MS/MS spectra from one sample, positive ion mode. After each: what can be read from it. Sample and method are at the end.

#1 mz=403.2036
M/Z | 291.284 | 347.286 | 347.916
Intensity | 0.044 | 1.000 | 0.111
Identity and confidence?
Best ion formula, uncertain: C23H32O4P+. This scan alone may not settle the call. Some main peaks are unassigned, so the spectrum may be mixed. It comes off at 1680 s.

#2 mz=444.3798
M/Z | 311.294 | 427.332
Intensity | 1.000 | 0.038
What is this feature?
Tentative formulas, best first: C24H50N3O4+ (score 0.25, explains 58%); C29H50NO2+ (score 0.17, explains 58%). It comes off at 1646 s.

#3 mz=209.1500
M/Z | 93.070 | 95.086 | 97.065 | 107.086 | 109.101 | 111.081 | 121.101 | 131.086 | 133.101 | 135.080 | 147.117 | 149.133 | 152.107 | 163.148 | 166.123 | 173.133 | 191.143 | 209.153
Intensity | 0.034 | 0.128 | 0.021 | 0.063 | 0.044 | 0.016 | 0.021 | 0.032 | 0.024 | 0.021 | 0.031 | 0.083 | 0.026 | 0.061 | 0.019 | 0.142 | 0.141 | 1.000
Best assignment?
No annotation. It comes off at 1656 s.

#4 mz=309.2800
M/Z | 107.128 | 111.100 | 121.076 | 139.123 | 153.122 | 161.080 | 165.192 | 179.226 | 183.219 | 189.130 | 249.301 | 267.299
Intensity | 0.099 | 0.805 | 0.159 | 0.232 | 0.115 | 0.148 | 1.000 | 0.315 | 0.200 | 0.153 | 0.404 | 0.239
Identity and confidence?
Best ion formula, uncertain: C20H37O2+. This scan alone may not settle the call. Some main peaks are unassigned, so the spectrum may be mixed. It comes off at 1714 s.

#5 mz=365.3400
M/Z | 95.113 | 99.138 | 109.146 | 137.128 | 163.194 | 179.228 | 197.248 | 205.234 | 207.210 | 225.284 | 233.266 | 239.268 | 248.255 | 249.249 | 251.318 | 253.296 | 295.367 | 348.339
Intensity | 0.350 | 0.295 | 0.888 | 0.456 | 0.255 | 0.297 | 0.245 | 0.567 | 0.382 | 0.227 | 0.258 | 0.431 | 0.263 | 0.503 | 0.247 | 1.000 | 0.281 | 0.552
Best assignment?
Ion formula C24H45O2+; adduct and structure open. This scan alone may not settle the call. Some main peaks are unassigned, so the spectrum may be mixed. It comes off at 1695 s.

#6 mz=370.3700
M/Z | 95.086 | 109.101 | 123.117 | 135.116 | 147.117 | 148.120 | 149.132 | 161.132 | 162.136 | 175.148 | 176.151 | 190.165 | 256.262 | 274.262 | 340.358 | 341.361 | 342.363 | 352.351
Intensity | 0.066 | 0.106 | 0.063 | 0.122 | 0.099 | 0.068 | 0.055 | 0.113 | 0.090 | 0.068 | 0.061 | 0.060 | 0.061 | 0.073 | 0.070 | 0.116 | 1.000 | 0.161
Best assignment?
Low-mass fragments fit 161.132 C12H17+, 147.117 C11H15+, 135.116 C10H15+, 109.101 C8H13+, 95.086 C7H11+. It comes off at 1652 s.

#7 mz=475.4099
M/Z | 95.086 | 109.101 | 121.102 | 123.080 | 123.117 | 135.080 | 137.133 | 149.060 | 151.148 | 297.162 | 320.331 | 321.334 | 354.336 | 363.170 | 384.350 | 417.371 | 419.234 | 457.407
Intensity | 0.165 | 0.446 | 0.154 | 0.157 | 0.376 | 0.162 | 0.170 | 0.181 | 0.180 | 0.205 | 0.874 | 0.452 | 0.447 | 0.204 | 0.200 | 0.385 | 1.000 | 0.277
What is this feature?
Low-mass fragments fit 151.148 C11H19+, 137.133 C10H17+, 123.117 C9H15+, 109.101 C8H13+, 95.086 C7H11+. It comes off at 1710 s.

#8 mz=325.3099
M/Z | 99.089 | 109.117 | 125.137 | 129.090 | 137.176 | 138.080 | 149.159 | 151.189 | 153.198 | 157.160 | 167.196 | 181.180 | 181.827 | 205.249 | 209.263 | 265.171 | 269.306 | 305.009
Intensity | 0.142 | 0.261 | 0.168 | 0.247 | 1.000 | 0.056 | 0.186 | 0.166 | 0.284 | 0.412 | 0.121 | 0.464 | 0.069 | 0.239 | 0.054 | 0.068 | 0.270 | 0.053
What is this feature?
Ion formula C21H41O2+; adduct and structure open. This scan alone may not settle the call. Some main peaks are unassigned, so the spectrum may be mixed. It comes off at 1667 s.

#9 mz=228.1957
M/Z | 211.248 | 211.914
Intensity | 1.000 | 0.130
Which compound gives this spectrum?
Ion formula C13H26NO2+; adduct and structure open. Some main peaks are unassigned, so the spectrum may be mixed. It comes off at 1651 s.

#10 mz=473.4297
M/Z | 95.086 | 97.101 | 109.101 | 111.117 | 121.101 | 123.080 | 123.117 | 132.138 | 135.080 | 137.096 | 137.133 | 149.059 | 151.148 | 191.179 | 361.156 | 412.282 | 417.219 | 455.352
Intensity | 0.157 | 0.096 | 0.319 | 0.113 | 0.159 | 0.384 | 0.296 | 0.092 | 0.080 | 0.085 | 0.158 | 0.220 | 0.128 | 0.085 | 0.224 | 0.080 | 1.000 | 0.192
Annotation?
Low-mass fragments fit 137.133 C10H17+, 123.117 C9H15+, 121.101 C9H13+, 109.101 C8H13+, 95.086 C7H11+. It comes off at 1655 s.

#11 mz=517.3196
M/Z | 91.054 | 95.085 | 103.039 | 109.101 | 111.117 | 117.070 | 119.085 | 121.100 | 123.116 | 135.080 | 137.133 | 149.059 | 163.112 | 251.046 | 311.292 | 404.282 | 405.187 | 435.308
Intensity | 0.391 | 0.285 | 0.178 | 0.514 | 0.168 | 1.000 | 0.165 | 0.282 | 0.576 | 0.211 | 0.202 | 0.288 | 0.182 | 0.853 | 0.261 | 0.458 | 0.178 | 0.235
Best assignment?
Low-mass fragments fit 123.116 C9H15+, 117.070 C9H9+, 109.101 C8H13+, 95.085 C7H11+, 91.054 C7H7+. Possible markers: 91.054 (benzyl or tropylium). It comes off at 1681 s.

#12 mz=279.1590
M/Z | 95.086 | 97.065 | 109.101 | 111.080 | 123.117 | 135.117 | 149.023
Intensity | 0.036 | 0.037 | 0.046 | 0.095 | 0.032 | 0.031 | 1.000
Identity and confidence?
Assigned ions: 149.023 C8H5O3+, 111.080 C7H11O+, 109.101 C8H13+. Likely formula C16H22O4 ([M+H]+, ion C16H23O4+). Class: Benzene and substituted derivatives. It comes off at 1665 s.
Chance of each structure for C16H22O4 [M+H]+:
- Dibutyl phthalate, CCCCOC(=O)c1ccccc1C(=O)OCCCC 0.30
- Diisobutyl phthalate, CC(C)COC(=O)c1ccccc1C(=O)OCC(C)C 0.07
- MEHP, CCCCC(CC)COC(=O)c1ccccc1C(=O)O 0.05
- other 0.58

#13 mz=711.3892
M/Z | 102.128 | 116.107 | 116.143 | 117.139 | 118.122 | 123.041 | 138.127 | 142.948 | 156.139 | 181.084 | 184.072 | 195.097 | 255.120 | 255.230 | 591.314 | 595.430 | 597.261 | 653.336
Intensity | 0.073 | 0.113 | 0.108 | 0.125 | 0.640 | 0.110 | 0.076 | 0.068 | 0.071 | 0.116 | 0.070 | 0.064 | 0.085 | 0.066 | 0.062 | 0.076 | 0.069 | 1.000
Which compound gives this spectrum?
Low-mass fragments fit 156.139 C9H18NO+, 118.122 C6H16NO+, 117.139 C6H17N2+, 116.143 C7H18N+, 102.128 C6H16N+. It comes off at 1705 s.

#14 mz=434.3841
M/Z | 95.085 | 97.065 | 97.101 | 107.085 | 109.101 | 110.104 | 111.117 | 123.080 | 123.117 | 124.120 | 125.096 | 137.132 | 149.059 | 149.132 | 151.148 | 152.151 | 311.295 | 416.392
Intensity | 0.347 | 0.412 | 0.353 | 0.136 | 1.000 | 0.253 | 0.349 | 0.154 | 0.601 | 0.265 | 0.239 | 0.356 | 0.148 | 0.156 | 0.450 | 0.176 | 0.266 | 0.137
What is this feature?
Low-mass fragments fit 151.148 C11H19+, 137.132 C10H17+, 123.117 C9H15+, 109.101 C8H13+, 97.101 C7H13+. Tentative formulas, best first: C24H52NO5+ (score 0.18, explains 75%). It comes off at 1708 s.

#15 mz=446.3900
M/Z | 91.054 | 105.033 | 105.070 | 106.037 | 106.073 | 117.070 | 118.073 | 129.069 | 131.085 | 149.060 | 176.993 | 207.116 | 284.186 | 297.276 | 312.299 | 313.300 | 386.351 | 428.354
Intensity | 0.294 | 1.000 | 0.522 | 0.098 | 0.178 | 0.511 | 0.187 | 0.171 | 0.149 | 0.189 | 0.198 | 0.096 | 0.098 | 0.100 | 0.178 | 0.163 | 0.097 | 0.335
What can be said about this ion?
Low-mass fragments fit 131.085 C10H11+, 117.070 C9H9+, 105.070 C8H9+, 91.054 C7H7+. Possible markers: 91.054 (benzyl or tropylium). It comes off at 1658 s.

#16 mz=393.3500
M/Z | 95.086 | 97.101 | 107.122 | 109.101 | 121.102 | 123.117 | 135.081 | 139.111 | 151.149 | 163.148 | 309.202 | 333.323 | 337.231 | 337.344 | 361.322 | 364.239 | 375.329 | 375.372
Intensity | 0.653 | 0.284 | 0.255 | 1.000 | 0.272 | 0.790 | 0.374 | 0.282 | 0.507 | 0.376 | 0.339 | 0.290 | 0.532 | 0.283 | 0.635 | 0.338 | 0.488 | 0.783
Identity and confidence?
Low-mass fragments fit 163.148 C12H19+, 151.149 C11H19+, 123.117 C9H15+, 109.101 C8H13+, 95.086 C7H11+. It comes off at 1668 s.

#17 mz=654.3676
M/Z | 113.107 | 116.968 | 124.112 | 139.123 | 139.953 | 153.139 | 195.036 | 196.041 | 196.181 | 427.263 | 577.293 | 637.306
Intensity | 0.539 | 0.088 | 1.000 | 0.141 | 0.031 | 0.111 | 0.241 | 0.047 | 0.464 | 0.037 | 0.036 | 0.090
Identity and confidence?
Low-mass fragments fit 153.139 C9H17N2+, 139.123 C8H15N2+, 124.112 C8H14N+, 113.107 C6H13N2+. It comes off at 1685 s.

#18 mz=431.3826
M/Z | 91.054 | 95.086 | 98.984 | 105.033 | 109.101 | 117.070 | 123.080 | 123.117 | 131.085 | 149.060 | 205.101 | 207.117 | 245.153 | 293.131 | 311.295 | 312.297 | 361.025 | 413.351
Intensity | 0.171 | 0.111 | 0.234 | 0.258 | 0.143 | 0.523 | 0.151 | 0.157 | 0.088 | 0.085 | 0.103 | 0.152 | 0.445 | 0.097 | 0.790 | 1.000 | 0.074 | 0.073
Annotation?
Low-mass fragments fit 123.117 C9H15+, 117.070 C9H9+, 109.101 C8H13+, 95.086 C7H11+, 91.054 C7H7+. Possible markers: 91.054 (benzyl or tropylium). It comes off at 1654 s.

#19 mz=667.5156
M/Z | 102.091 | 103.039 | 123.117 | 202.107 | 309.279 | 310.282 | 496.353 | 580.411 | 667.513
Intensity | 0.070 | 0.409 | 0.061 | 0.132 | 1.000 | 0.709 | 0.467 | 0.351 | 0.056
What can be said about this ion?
Reads as inorganic or metal-containing ion. This scan alone may not settle the call. It comes off at 1659 s.

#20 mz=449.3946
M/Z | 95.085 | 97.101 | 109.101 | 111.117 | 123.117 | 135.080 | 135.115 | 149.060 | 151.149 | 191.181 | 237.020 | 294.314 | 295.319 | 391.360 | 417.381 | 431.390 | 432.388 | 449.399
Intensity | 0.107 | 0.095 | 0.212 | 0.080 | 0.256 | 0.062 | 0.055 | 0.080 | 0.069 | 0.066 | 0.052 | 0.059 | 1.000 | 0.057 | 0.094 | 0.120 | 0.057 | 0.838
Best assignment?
Low-mass fragments fit 123.117 C9H15+, 111.117 C8H15+, 109.101 C8H13+, 97.101 C7H13+, 95.085 C7H11+. It comes off at 1658 s.

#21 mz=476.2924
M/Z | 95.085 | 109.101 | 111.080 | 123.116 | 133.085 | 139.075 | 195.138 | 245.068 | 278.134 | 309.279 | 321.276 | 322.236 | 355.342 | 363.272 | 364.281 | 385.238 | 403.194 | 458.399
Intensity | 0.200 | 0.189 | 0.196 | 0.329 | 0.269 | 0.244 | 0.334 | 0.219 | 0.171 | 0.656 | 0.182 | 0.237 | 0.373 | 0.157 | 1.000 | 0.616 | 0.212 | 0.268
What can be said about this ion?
Low-mass fragments fit 123.116 C9H15+, 109.101 C8H13+, 95.085 C7H11+. It comes off at 1688 s.

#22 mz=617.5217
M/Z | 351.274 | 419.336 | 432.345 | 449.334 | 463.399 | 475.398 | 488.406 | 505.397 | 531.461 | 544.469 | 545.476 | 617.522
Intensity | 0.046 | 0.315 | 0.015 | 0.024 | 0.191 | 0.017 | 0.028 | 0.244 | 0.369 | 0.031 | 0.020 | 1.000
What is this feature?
Reads as inorganic or metal-containing ion. This scan alone may not settle the call. It comes off at 1685 s.

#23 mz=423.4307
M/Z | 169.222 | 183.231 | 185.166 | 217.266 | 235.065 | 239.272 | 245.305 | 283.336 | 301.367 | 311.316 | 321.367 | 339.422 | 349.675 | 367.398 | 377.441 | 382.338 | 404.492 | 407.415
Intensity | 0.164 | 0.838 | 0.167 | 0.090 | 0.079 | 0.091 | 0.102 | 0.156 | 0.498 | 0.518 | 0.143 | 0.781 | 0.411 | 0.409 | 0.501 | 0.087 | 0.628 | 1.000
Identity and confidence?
Ion formula C27H55N2O+; adduct and structure open. This scan alone may not settle the call. Some main peaks are unassigned, so the spectrum may be mixed. It comes off at 1648 s.

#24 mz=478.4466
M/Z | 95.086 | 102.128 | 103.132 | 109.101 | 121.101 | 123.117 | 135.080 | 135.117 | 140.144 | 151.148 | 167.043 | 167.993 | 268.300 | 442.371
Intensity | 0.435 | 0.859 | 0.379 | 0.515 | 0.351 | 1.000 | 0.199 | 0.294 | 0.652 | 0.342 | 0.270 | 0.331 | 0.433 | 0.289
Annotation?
Low-mass fragments fit 140.144 C9H18N+, 123.117 C9H15+, 109.101 C8H13+, 102.128 C6H16N+, 95.086 C7H11+. It comes off at 1667 s.

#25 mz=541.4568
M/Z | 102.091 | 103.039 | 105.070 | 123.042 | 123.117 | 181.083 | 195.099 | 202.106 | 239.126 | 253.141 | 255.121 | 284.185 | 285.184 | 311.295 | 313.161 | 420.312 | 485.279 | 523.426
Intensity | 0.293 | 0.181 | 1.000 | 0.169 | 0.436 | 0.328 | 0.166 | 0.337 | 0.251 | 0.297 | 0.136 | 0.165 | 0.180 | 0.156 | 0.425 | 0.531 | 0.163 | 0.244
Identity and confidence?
Low-mass fragments fit 123.117 C9H15+, 105.070 C8H9+, 103.039 C4H7O3+. It comes off at 1664 s.

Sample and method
Source: Homo sapiens
Instrument: LTQ Orbitrap Velos
Sample: time: 48 h; treatment: mock infection; method: lipidomics LC-MS/MS positive mode, HSS T3 column, LTQ Orbitrap Velos; material: primary human airway epithelial cells
Data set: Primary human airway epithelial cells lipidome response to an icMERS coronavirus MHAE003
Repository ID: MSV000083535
